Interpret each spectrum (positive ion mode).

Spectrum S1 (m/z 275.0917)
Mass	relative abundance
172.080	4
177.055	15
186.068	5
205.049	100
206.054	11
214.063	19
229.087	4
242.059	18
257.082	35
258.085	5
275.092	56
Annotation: Ion C15H15O5+, likely [M+H]+ of C15H14O5; structure open. Likely class: Coumarins and derivatives. Eluted at 4.0 min.

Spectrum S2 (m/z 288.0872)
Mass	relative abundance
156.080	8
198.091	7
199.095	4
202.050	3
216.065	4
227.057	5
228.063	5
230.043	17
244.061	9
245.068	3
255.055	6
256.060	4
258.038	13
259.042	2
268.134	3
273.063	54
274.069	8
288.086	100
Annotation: Ion C15H14NO5+, likely [M+H]+ of C15H13NO5; structure open. A better scan would help confirm this. Eluted at 4.0 min.

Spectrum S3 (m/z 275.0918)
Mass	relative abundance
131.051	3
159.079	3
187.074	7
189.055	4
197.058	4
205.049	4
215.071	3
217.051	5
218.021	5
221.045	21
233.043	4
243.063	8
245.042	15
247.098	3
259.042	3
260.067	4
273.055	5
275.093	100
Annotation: The ion is C15H15O5+. A better scan would help confirm this. Eluted at 4.3 min.

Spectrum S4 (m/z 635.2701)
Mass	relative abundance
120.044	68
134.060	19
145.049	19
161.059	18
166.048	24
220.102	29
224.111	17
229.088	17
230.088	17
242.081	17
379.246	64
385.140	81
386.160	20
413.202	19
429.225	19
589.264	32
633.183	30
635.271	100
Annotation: Losses from the precursor: CH2O2 to 589.264. Eluted at 4.2 min.

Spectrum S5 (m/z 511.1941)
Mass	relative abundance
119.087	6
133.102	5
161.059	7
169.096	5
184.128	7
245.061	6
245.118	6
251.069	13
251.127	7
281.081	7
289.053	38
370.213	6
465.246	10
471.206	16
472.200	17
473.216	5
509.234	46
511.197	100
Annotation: Ion formula probably C26H32NaO9+. A better scan would help confirm this. Eluted at 4.3 min.

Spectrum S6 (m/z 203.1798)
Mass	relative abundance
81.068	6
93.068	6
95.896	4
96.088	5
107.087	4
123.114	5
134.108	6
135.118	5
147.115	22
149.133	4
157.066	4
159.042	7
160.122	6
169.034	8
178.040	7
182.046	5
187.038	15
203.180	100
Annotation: The ion is C15H23+. Eluted at 3.9 min.

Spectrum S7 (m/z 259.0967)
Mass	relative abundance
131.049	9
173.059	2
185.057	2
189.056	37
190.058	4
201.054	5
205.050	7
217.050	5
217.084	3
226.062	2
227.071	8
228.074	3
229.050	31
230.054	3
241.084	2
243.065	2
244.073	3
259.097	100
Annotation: Assigned ions: 229.050 C13H9O4+, 227.071 C14H11O3+, 189.056 C11H9O3+, 131.049 C9H7O+. Ion C15H15O4+, likely [M+H]+ of C15H14O4; structure open. Eluted at 4.3 min.
Ranked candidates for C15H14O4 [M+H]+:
Xanthoxyletin, COc1c2c(cc3oc(=O)ccc13)OC(C)(C)C=C2: 0.24
5-Methoxyseselin, COc1cc2c(c3oc(=O)ccc13)C=CC(C)(C)O2: 0.07
none of these: 0.69

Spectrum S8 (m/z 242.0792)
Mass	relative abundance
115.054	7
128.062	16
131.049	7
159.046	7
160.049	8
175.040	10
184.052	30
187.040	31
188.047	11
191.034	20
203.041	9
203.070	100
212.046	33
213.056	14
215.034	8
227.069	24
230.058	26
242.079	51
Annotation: Ion formula probably C12H13NNaO3+. Another ion of the same compound would help confirm this. Eluted at 3.8 min.

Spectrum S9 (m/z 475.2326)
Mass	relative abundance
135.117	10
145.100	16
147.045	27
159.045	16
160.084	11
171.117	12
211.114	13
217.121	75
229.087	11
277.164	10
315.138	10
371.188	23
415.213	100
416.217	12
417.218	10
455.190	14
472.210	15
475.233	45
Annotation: Ion formula probably C26H35O8+. A better scan would help confirm this. Eluted at 4.3 min.

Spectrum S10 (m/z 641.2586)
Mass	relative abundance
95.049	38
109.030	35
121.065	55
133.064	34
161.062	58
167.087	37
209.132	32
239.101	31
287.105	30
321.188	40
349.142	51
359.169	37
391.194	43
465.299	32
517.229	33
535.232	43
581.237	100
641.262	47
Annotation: Ion formula probably C32H42NaO12+. Eluted at 4.3 min.

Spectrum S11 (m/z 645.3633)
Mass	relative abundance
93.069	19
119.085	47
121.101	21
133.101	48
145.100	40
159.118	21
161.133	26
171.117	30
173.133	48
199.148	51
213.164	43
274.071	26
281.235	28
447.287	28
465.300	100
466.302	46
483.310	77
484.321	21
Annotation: Ion formula probably C36H53O10+. Eluted at 4.1 min.

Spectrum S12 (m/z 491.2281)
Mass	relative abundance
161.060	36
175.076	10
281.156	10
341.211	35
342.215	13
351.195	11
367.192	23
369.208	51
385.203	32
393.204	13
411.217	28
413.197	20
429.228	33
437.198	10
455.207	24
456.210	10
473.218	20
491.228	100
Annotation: Peaks explained: 369.208 C23H29O4+, 161.060 C10H9O2+. Ion formula probably C26H35O9+. Eluted at 4.3 min.

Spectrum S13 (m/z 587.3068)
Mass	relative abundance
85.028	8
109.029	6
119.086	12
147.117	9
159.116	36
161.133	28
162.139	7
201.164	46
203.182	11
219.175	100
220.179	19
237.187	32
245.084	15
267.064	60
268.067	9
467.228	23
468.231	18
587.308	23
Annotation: Fragments: 219.175 C15H23O+, 201.164 C15H21+, 161.133 C12H17+, 159.116 C12H15+. Ion formula probably C29H47O12+. Eluted at 3.8 min.

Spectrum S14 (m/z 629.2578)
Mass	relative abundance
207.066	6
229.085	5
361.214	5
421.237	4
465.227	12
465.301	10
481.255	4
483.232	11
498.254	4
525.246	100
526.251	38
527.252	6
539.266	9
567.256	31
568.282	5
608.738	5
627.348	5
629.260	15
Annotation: Peaks explained: 567.256 C30H40NaO9+, 525.246 C28H38NaO8+. Ion C31H42NaO12+, likely [M+Na]+ of C31H42O12; structure open. Eluted at 3.8 min.

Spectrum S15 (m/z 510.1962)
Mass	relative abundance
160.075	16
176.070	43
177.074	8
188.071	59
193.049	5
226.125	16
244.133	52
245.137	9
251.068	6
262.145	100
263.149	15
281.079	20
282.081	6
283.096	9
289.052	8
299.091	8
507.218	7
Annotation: Ion formula probably C24H32NO11+. Eluted at 4.0 min.

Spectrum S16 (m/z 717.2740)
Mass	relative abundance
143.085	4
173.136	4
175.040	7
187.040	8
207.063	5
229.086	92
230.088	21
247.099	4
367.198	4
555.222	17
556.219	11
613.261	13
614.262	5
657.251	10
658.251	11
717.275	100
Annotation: Ion formula probably C34H46NaO15+. A better scan would help confirm this. Eluted at 4.3 min.
Ranked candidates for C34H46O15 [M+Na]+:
Nomilin glucoside, CC(=O)OC1CC(=O)OC(C)(C)C2CC(=O)C3(C)C(CCC(C)(C(OC4OC(CO)C(O)C(O)C4O)c4ccoc4)C34OC4C(=O)O)C12C: 0.15
CC(=O)OC(CC(=O)O)C1(C)C(C(C)(C)OC2OC(CO)C(O)C(O)C2O)CC(=O)C2(C)C1CCC1(C)C(c3ccoc3)OC(=O)C3OC312: 0.04
none of these: 0.81

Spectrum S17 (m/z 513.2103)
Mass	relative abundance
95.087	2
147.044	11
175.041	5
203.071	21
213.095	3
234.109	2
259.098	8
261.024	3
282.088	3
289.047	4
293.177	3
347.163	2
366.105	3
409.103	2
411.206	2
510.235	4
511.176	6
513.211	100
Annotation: Ion formula probably C26H34NaO9+. A better scan would help confirm this. Eluted at 4.3 min.

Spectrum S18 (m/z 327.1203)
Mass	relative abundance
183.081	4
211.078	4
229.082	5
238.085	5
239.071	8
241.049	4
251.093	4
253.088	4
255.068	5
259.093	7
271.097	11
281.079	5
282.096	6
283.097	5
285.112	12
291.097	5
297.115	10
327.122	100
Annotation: Likely metal adduct ion. Eluted at 4.3 min.

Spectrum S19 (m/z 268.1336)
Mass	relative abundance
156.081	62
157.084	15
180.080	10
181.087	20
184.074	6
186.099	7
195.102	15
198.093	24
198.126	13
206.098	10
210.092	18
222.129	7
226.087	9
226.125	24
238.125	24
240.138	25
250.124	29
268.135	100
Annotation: Peaks explained: 240.138 C16H18NO+, 226.087 C14H12NO2+, 222.129 C16H16N+, 210.092 C14H12NO+, 180.080 C13H10N+, 156.081 C11H10N+. The ion is C17H18NO2+. Eluted at 3.9 min.

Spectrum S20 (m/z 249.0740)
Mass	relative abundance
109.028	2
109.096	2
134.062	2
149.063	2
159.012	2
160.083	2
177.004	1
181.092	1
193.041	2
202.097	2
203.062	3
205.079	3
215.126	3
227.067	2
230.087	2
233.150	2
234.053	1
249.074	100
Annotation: Ion formula probably C11H14NaO5+. A better scan would help confirm this. Eluted at 4.1 min.

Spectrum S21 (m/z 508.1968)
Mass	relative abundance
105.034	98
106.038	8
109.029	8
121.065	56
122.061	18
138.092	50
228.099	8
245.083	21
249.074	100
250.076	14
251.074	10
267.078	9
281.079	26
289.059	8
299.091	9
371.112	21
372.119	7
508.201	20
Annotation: By mass alone: 138.092 C8H12NO+, 122.061 C7H8NO+, 109.029 C6H5O2+. Eluted at 4.1 min.

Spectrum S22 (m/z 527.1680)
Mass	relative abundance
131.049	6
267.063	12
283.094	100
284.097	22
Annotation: Assigned ions: 283.094 C15H16NaO4+, 267.063 C14H12NaO4+, 131.049 C9H7O+. Ion C29H28NaO8+, likely [M+Na]+ of C29H28O8; structure open. Eluted at 3.9 min.

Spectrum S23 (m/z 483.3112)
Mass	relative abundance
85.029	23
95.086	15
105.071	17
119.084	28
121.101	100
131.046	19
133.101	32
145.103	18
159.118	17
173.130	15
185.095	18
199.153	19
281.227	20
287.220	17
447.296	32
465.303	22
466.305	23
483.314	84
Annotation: The ion is C30H43O5+. Possibly formed in the source. Eluted at 4.1 min.

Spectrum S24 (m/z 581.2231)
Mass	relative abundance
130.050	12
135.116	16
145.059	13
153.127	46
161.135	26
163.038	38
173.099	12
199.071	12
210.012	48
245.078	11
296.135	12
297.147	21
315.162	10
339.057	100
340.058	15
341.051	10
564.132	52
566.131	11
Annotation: The ion is C28H37O13+. A better scan would help confirm this. Eluted at 4.1 min.

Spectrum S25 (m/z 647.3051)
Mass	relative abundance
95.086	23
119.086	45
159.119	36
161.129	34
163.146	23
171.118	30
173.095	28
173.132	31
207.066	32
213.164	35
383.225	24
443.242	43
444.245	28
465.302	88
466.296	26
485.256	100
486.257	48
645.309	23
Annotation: Ion formula probably C32H48NaO12+. Eluted at 4.0 min.

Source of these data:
Organism or sample type: Citrus sinensis
Instrument: maXis 4G
Preparation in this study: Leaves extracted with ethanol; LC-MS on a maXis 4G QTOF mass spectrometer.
Method: maXis 4G LC-MS
Material: leaf
Extract: ethanol
Data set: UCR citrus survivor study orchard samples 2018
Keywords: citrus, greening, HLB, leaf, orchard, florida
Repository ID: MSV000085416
